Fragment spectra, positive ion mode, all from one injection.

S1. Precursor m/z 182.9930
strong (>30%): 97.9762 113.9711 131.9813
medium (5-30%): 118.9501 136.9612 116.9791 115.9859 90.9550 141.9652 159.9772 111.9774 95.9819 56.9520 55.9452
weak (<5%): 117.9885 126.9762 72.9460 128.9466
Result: Reads as inorganic or metal-containing ion. RT 12.5 min.

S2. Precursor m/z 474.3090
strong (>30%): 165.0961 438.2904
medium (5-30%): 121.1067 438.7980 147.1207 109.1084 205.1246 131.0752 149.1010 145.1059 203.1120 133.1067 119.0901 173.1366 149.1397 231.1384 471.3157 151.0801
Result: Neutral losses: 2 H2O to 438.2904. Low-mass fragments fit 149.1397 C5H17N4O+. Formula: undetermined. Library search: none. RT 7.2 min.

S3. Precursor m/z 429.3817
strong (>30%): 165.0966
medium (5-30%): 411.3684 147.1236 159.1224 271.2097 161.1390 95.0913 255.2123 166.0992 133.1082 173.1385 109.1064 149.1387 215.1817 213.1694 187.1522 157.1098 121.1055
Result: Low-mass fragments fit 147.1236 C5H15N4O+. Formula: undetermined. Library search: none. RT 6.3 min.

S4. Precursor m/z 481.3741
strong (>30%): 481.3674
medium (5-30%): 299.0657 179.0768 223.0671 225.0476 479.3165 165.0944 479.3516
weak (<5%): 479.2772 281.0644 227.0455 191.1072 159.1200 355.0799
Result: Reads as siloxane background ion. RT 7.9 min.

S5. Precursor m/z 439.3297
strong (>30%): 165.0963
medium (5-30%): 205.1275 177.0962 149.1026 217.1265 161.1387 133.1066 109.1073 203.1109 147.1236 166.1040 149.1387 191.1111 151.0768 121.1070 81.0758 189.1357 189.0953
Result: Low-mass fragments fit 147.1236 C5H15N4O+. Formula: undetermined. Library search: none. RT 7.0 min.

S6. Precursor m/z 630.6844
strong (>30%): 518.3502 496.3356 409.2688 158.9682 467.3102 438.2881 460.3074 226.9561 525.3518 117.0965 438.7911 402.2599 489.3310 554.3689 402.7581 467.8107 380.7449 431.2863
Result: Reads as inorganic or metal-containing ion. This scan alone may not settle the call. RT 11.6 min.

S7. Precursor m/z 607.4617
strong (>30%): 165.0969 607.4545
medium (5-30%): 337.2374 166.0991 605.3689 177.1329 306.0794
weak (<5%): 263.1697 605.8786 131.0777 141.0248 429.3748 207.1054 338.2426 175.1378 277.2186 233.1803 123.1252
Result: Ion formula probably C34H64NaO7+. This scan alone may not settle the call. RT 7.6 min.

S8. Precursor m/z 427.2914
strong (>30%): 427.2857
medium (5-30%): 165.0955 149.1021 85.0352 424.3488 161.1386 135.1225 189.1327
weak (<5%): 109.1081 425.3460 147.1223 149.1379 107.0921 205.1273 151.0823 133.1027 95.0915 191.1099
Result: Low-mass fragments fit 133.1027 C10H13+. Formula: undetermined. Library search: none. RT 6.8 min.

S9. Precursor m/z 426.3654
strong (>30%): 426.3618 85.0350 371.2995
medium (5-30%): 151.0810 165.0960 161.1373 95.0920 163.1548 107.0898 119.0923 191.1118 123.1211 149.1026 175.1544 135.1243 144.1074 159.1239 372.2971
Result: Low-mass fragments fit 163.1548 C6H19N4O+, 159.1239 C6H15N4O+. Formula: undetermined. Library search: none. RT 7.1 min.

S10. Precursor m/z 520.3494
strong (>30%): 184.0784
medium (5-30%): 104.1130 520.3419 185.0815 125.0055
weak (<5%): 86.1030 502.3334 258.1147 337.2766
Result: Formula candidates: C30H50NO4S+, score 0.11. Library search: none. RT 6.5 min.

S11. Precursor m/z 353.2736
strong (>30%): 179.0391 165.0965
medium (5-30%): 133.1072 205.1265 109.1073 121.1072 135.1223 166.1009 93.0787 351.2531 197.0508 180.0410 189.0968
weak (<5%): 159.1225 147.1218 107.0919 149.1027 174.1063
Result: Ion formula probably C21H37O4+. This scan alone may not settle the call. Much of the strong signal is not assigned to this ion. RT 6.5 min.

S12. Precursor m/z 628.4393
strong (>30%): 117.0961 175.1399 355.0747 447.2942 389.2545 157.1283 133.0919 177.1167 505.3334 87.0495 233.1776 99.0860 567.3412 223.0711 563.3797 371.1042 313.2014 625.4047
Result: Reads as siloxane background ion. This scan alone may not settle the call. RT 9.0 min.

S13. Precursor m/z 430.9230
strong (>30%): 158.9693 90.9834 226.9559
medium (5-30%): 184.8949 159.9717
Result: Reads as inorganic or metal-containing ion. This scan alone may not settle the call. RT 12.2 min.

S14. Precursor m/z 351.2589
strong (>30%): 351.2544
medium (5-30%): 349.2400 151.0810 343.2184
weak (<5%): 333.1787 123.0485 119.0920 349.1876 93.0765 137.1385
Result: Formula candidates: C18H39O4S+, score 0.11. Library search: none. RT 6.6 min.

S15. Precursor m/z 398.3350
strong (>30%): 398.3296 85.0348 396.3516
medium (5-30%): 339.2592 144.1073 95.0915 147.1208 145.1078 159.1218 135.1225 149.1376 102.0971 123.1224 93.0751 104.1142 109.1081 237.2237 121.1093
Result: Neutral losses: C3H9N to 339.2592. Low-mass fragments fit 145.1078 C5H13N4O+. Formula: undetermined. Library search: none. RT 6.5 min.

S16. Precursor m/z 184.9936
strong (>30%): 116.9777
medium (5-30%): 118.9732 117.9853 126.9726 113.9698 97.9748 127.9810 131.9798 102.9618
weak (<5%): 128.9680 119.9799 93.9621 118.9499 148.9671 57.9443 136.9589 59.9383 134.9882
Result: Reads as inorganic or metal-containing ion. RT 12.4 min.

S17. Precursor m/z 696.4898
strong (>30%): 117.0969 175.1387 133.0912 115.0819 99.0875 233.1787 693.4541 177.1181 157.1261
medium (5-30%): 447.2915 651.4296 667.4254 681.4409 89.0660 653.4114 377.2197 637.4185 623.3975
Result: Neutral losses: C2H7N to 651.4296, C3H9N to 637.4185. Formula: undetermined. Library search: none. RT 9.3 min.

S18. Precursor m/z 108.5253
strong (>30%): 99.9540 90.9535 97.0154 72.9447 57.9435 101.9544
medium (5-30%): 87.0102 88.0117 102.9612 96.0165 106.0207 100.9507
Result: Reads as inorganic or metal-containing ion. RT 12.4 min.

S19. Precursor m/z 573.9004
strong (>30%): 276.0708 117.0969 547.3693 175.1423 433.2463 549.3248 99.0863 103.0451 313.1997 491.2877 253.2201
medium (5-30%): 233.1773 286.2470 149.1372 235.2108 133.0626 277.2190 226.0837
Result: Formula: undetermined. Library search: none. RT 7.7 min.

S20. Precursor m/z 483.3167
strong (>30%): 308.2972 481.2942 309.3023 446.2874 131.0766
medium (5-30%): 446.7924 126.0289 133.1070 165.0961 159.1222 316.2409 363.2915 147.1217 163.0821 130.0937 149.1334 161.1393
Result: Low-mass fragments fit 161.1393 C6H17N4O+, 149.1334 C11H17+. Formula: undetermined. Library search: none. RT 6.6 min.

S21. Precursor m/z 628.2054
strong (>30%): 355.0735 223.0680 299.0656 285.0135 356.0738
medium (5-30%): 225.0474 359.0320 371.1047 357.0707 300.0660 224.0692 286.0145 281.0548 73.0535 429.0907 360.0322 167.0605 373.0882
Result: Reads as siloxane background ion. This scan alone may not settle the call. RT 9.1 min.

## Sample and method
Organism: Mus musculus
Acquired on: impact
Treatment: Trypanosoma cruzi infection (CL+Luc)
Health: Chagas disease (infected)
Extract: 50% methanol
Time: day 0 post-infection
Method: LC-MS C18 positive ESI, maXis Impact
Latitude and longitude as deposited: 32.84 N, 117.26 W
Material: feces
Infection phase: pre
